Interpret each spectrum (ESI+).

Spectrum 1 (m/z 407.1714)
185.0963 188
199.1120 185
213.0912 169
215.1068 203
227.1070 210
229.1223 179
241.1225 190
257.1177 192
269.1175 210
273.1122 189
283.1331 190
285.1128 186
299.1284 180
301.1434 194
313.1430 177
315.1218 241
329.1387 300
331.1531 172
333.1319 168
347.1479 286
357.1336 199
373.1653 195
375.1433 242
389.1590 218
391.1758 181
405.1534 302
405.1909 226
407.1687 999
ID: Ion C21H27O8+, likely [M+H]+ of C21H26O8; structure open. Confidence 0.89. Elutes at 426 s.
Assigned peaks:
  407.1687 = precursor
  389.1590 = C21H25O7+ (H2O lost)
  375.1433 = C20H23O7+ (CH4O lost)
  357.1336 = C20H21O6+ (CH6O2 lost)
  347.1479 = C19H23O6+ (C2H4O2 lost)
  331.1531 = C19H23O5+ (C2H4O3 lost)
  329.1387 = C19H21O5+ (C2H6O3 lost)
  315.1218 = C18H19O5+ (C3H8O3 lost)
  313.1430 = C19H21O4+ (C2H6O4 lost)
  301.1434 = C18H21O4+
  299.1284 = C18H19O4+
  285.1128 = C17H17O4+
  283.1331 = C18H19O3+
  273.1122 = C16H17O4+
  269.1175 = C17H17O3+
  257.1177 = C16H17O3+
  241.1225 = C16H17O2+
  229.1223 = C15H17O2+
  227.1070 = C15H15O2+
  215.1068 = C14H15O2+
  213.0912 = C14H13O2+
  199.1120 = C14H15O+
  185.0963 = C13H13O+
Structure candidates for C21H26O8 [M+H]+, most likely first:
  0.26 Ailantinol A, COC(=O)C(C)C1CC(=O)OC2CC3C(C)=CC(=O)C(O)C3(C)C3C(=O)OCC213
  0.74 something else

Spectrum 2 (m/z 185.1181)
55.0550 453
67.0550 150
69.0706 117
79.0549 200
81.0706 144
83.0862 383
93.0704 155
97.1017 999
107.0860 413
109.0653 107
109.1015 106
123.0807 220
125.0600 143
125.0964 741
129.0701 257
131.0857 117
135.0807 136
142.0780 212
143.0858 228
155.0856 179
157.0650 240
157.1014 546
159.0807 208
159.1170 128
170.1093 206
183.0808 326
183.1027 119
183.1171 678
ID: Ion C10H17O3+, likely [M+H]+ of C10H16O3; structure open. Confidence 0.82. Elutes at 426 s.
Assigned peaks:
  135.0807 = C9H11O+ (CH6O2 lost)
  131.0857 = C10H11+ (3 H2O lost)
  125.0964 = C8H13O+ (C2H4O2 lost)
  125.0600 = C7H9O2+ (C3H8O lost)
  123.0807 = C8H11O+ (C2H6O2 lost)
  109.1015 = C8H13+ (C2H4O3 lost)
  109.0653 = C7H9O+ (C3H8O2 lost)
  107.0860 = C8H11+ (C2H6O3 lost)
  97.1017 = C7H13+ (C3H4O3 lost)
  93.0704 = C7H9+ (C3H8O3 lost)
  83.0862 = C6H11+
  81.0706 = C6H9+
  79.0549 = C6H7+
  69.0706 = C5H9+
  67.0550 = C5H7+
  55.0550 = C4H7+

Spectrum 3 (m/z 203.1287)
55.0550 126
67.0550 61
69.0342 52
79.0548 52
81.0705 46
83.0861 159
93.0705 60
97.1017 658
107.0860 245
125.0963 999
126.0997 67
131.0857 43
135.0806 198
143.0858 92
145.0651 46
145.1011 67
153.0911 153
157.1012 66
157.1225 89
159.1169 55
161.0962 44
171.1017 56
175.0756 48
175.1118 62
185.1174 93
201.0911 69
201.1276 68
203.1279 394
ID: [M+H]+ of C10H18O4; a weak lead is COC(=O)CCCCCCCC(=O)O or something close to it. Confidence 0.51. Elutes at 426 s.
Assigned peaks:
  203.1279 = precursor
  185.1174 = C10H17O3+ (H2O lost)
  171.1017 = C9H15O3+ (CH4O lost)
  157.1225 = C9H17O2+ (CH2O2 lost)
  153.0911 = C9H13O2+ (CH6O2 lost)
  135.0806 = C9H11O+ (CH8O3 lost)
  131.0857 = C10H11+ (H8O4 lost)
  125.0963 = C8H13O+ (C2H6O3 lost)
  107.0860 = C8H11+ (C2H8O4 lost)
  97.1017 = C7H13+
  93.0705 = C7H9+
  83.0861 = C6H11+
  81.0705 = C6H9+
  79.0548 = C6H7+
  69.0342 = C4H5O+
  67.0550 = C5H7+
  55.0550 = C4H7+
Structure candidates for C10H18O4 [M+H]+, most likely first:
  0.37 COC(=O)CCCCCCCC(=O)O
  0.09 Sebacic acid, O=C(O)CCCCCCCCC(=O)O
  0.54 something else

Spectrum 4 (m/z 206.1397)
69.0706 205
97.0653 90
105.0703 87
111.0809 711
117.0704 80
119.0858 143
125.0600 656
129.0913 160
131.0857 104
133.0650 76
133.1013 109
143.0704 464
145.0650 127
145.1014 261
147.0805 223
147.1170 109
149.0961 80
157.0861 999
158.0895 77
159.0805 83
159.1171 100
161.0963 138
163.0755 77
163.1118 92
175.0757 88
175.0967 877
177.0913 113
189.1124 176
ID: Ion C9H20NO4+, likely [M+NH4]+ of C9H16O4; structure open. Confidence 0.89. Elutes at 427 s.
Assigned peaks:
  189.1124 = C9H17O4+ (NH3 lost)
  175.0967 = C8H15O4+ (CH5N lost)
  157.0861 = C8H13O3+ (CH7NO lost)
  143.0704 = C7H11O3+ (C2H9NO lost)
  129.0913 = C7H13O2+ (C2H7NO2 lost)
  125.0600 = C7H9O2+ (C2H11NO2 lost)
  117.0704 = C9H9+ (H11NO4 lost)
  111.0809 = C7H11O+ (C2H9NO3 lost)
  105.0703 = C8H9+
  97.0653 = C6H9O+
  69.0706 = C5H9+
Structure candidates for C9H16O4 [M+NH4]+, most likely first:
  0.07 Dimethyl pimelate, COC(=O)CCCCCC(=O)OC
  0.04 Azelaic acid, O=C(O)CCCCCCCC(=O)O
  0.03 dimethyl 2-butylpropanedioate, CCCCC(C(=O)OC)C(=O)OC
  0.86 something else

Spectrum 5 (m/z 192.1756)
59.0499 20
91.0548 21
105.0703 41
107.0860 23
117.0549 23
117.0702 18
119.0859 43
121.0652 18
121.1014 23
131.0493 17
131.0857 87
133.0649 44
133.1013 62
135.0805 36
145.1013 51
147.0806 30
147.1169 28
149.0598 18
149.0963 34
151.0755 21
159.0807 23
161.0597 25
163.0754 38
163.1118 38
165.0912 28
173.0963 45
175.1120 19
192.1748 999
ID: Best ion formula, uncertain: C13H22N+. Elutes at 428 s.

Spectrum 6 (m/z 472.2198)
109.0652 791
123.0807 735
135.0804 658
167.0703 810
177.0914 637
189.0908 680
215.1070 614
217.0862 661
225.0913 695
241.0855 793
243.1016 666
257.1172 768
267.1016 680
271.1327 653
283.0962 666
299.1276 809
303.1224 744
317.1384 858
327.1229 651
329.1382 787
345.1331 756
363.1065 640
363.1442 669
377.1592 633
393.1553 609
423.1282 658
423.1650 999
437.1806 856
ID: Best ion formula, uncertain: C22H34NO10+. This scan alone may not settle the call. Confidence 0.73. Elutes at 429 s.
Assigned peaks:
  437.1806 = C22H29O9+ (H2O + NH3 lost)
  423.1650 = C21H27O9+ (CH7NO lost)
  393.1553 = C20H25O8+ (C2H9NO2 lost)
  377.1592 = C20H25O7+ (C2H9NO3 lost)
  363.1442 = C19H23O7+
  345.1331 = C19H21O6+
  329.1382 = C19H21O5+
  327.1229 = C19H19O5+
  257.1172 = C16H17O3+
  243.1016 = C15H15O3+
  241.0855 = C15H13O3+
  225.0913 = C15H13O2+
  217.0862 = C13H13O3+
  215.1070 = C14H15O2+
  189.0908 = C12H13O2+
  177.0914 = C11H13O2+
  167.0703 = C9H11O3+
  135.0804 = C9H11O+
  123.0807 = C8H11O+
  109.0652 = C7H9O+

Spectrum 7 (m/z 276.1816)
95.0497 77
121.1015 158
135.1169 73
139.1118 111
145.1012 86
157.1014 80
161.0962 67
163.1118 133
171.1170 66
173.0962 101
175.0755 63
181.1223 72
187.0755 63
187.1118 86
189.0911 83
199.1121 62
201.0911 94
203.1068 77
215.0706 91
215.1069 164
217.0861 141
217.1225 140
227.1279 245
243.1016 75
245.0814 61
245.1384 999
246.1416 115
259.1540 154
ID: Ion C13H26NO5+, likely [M+NH4]+ of C13H22O5; structure open. Confidence 0.84. Elutes at 430 s.
Assigned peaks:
  259.1540 = C13H23O5+ (NH3 lost)
  245.1384 = C12H21O5+ (CH5N lost)
  227.1279 = C12H19O4+ (CH7NO lost)
  187.1118 = C13H15O+ (H11NO4 lost)
  181.1223 = C11H17O2+ (C2H9NO3 lost)
  173.0962 = C12H13O+
  163.1118 = C11H15O+
  161.0962 = C11H13O+
  157.1014 = C12H13+
  145.1012 = C11H13+
  139.1118 = C9H15O+
  135.1169 = C10H15+
  121.1015 = C9H13+
  95.0497 = C6H7O+

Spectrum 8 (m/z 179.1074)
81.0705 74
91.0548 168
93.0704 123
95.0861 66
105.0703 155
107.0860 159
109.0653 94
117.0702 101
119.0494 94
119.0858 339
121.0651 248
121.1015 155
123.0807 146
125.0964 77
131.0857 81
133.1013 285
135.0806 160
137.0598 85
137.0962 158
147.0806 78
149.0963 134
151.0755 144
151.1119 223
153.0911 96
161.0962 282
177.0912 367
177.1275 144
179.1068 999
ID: Composition C11H15O2+; not identified further. Confidence 1.00. Elutes at 433 s.
Assigned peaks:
  179.1068 = precursor
  161.0962 = C11H13O+ (H2O lost)
  153.0911 = C9H13O2+ (C2H2 lost)
  151.1119 = C10H15O+ (CO lost)
  151.0755 = C9H11O2+ (C2H4 lost)
  149.0963 = C10H13O+ (CH2O lost)
  147.0806 = C10H11O+ (CH4O lost)
  137.0962 = C9H13O+ (C2H2O lost)
  137.0598 = C8H9O2+ (C3H6 lost)
  135.0806 = C9H11O+ (C2H4O lost)
  133.1013 = C10H13+ (CH2O2 lost)
  131.0857 = C10H11+ (CH4O2 lost)
  125.0964 = C8H13O+ (C3H2O lost)
  123.0807 = C8H11O+ (C3H4O lost)
  121.1015 = C9H13+ (C2H2O2 lost)
  121.0651 = C8H9O+ (C3H6O lost)
  119.0858 = C9H11+ (C2H4O2 lost)
  119.0494 = C8H7O+ (C3H8O lost)
  117.0702 = C9H9+ (C2H6O2 lost)
  109.0653 = C7H9O+ (C4H6O lost)
  107.0860 = C8H11+ (C3H4O2 lost)
  105.0703 = C8H9+ (C3H6O2 lost)
  95.0861 = C7H11+ (C4H4O2 lost)
  93.0704 = C7H9+ (C4H6O2 lost)
  91.0548 = C7H7+ (C4H8O2 lost)
  81.0705 = C6H9+ (C5H6O2 lost)

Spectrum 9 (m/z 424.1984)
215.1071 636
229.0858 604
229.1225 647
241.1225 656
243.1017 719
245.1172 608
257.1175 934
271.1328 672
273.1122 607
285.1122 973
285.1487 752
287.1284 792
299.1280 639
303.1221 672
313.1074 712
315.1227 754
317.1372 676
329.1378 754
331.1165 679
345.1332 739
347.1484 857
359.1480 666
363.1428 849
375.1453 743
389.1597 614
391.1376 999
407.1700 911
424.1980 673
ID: Best ion formula, uncertain: C21H30NO8+. This ion alone may not settle the call. Confidence 0.82. Elutes at 433 s.
Assigned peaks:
  424.1980 = precursor
  407.1700 = C21H27O8+ (NH3 lost)
  389.1597 = C21H25O7+ (H2O + NH3 lost)
  375.1453 = C20H23O7+ (CH7NO lost)
  363.1428 = C19H23O7+ (C2H7NO lost)
  359.1480 = C20H23O6+ (CH7NO2 lost)
  347.1484 = C19H23O6+ (C2H7NO2 lost)
  345.1332 = C19H21O6+ (C2H9NO2 lost)
  331.1165 = C18H19O6+ (C3H11NO2 lost)
  329.1378 = C19H21O5+ (C2H9NO3 lost)
  315.1227 = C18H19O5+
  313.1074 = C18H17O5+
  303.1221 = C17H19O5+
  299.1280 = C18H19O4+
  287.1284 = C17H19O4+
  285.1487 = C18H21O3+
  273.1122 = C16H17O4+
  271.1328 = C17H19O3+
  257.1175 = C16H17O3+
  245.1172 = C15H17O3+
  243.1017 = C15H15O3+
  241.1225 = C16H17O2+
  229.1225 = C15H17O2+
  229.0858 = C14H13O3+
  215.1071 = C14H15O2+

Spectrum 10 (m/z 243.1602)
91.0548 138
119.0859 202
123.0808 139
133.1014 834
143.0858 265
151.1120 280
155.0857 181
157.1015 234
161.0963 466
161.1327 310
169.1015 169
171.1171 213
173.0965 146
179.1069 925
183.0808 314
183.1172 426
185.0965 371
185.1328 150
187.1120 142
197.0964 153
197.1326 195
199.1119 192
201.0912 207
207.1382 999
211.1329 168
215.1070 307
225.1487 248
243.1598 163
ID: Ion C13H23O4+, likely [M+H]+ of C13H22O4; structure open. Confidence 0.83. Elutes at 436 s.
Assigned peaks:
  243.1598 = precursor
  225.1487 = C13H21O3+ (H2O lost)
  211.1329 = C12H19O3+ (CH4O lost)
  207.1382 = C13H19O2+ (2 H2O lost)
  179.1069 = C11H15O2+ (C2H8O2 lost)
  173.0965 = C12H13O+ (CH10O3 lost)
  171.1171 = C13H15+ (H8O4 lost)
  161.1327 = C12H17+ (CH6O4 lost)
  161.0963 = C11H13O+ (C2H10O3 lost)
  157.1015 = C12H13+ (CH10O4 lost)
  155.0857 = C12H11+ (CH12O4 lost)
  151.1120 = C10H15O+ (C3H8O3 lost)
  143.0858 = C11H11+
  133.1014 = C10H13+
  123.0808 = C8H11O+
  119.0859 = C9H11+
  91.0548 = C7H7+

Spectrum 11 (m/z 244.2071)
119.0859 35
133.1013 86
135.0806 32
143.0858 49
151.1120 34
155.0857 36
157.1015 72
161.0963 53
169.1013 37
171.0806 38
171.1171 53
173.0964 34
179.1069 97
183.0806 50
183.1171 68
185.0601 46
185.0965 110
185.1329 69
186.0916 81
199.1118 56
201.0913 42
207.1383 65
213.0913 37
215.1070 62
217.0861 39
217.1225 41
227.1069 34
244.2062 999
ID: Neutral losses: C3H9N to 185.1329. By mass alone: 171.1171 C13H15+, 157.1015 C12H13+, 143.0858 C11H11+, 133.1013 C10H13+, 119.0859 C9H11+. Formula: undetermined. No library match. Elutes at 437 s.

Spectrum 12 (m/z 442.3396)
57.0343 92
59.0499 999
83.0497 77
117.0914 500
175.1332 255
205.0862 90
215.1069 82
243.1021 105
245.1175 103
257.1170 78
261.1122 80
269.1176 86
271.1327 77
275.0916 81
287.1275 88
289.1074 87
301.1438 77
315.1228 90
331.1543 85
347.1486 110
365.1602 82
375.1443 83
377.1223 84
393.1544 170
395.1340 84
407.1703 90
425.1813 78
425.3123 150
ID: Likely PPG (7), CC(O)COC(C)COC(C)COC(C)COC(C)COC(C)COC(C)CO (C21H44O8, [M+NH4]+). Class: Organooxygen compounds. Confidence 0.83. Elutes at 438 s.
Assigned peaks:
  425.3123 = C21H45O8+ (NH3 lost)
  175.1332 = C9H19O3+
  117.0914 = C6H13O2+
  83.0497 = C5H7O+
  59.0499 = C3H7O+
  57.0343 = C3H5O+
Structure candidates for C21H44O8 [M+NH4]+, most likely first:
  0.83 PPG (7), CC(O)COC(C)COC(C)COC(C)COC(C)COC(C)COC(C)CO
  0.17 something else

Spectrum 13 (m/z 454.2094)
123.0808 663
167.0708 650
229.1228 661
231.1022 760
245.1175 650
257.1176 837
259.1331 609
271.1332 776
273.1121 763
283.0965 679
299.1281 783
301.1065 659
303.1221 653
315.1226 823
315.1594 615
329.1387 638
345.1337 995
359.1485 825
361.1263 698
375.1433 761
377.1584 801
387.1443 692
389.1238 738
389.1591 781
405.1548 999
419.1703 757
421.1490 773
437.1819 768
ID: Best ion formula, uncertain: C22H32NO9+. Confidence 0.57. Elutes at 439 s.
Assigned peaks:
  437.1819 = C22H29O9+ (NH3 lost)
  419.1703 = C22H27O8+ (H2O + NH3 lost)
  405.1548 = C21H25O8+ (CH7NO lost)
  389.1591 = C21H25O7+ (CH7NO2 lost)
  387.1443 = C21H23O7+ (CH9NO2 lost)
  377.1584 = C20H25O7+ (C2H7NO2 lost)
  375.1433 = C20H23O7+ (C2H9NO2 lost)
  359.1485 = C20H23O6+ (C2H9NO3 lost)
  345.1337 = C19H21O6+
  329.1387 = C19H21O5+
  315.1594 = C19H23O4+
  303.1221 = C17H19O5+
  273.1121 = C16H17O4+
  271.1332 = C17H19O3+
  259.1331 = C16H19O3+
  257.1176 = C16H17O3+
  245.1175 = C15H17O3+
  231.1022 = C14H15O3+
  229.1228 = C15H17O2+
  167.0708 = C9H11O3+
  123.0808 = C8H11O+

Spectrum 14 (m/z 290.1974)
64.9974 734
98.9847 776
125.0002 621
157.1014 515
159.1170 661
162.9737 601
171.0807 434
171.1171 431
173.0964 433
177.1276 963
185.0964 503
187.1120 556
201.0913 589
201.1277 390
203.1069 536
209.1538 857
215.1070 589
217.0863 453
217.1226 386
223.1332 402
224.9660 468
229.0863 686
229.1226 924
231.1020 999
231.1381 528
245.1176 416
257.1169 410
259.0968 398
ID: Ion C14H28NO5+, likely [M+NH4]+ of C14H24O5; structure open. Some main peaks are unassigned, so the spectrum may be mixed. Elutes at 442 s.

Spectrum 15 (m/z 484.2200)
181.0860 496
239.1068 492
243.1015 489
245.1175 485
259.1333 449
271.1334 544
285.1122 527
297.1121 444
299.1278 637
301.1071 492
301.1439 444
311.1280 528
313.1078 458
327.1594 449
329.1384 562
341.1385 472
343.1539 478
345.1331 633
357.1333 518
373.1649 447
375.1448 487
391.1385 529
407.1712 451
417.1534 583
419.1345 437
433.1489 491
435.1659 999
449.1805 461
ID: Best ion formula, uncertain: C23H34NO10+. Confidence 0.64. Elutes at 442 s.
Assigned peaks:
  449.1805 = C23H29O9+ (H2O + NH3 lost)
  435.1659 = C22H27O9+ (CH7NO lost)
  417.1534 = C22H25O8+ (CH9NO2 lost)
  407.1712 = C21H27O8+ (C2H7NO2 lost)
  391.1385 = C20H23O8+ (C3H11NO2 lost)
  375.1448 = C20H23O7+
  373.1649 = C21H25O6+
  357.1333 = C20H21O6+
  343.1539 = C20H23O5+
  341.1385 = C20H21O5+
  327.1594 = C20H23O4+
  301.1439 = C18H21O4+
  271.1334 = C17H19O3+
  259.1333 = C16H19O3+
  245.1175 = C15H17O3+
  243.1015 = C15H15O3+
  239.1068 = C16H15O2+
  181.0860 = C10H13O3+

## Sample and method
Listed for the study as a whole: Synechococcus, environmental samples
MS platform: Q Exactive HF-X
Preparation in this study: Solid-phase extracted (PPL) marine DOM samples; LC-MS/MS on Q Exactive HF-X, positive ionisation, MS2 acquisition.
This injection: method: positive mode, MS2, Q Exactive HF-X
Dataset: DOM Interlab-LCMS 2021 - lab 18
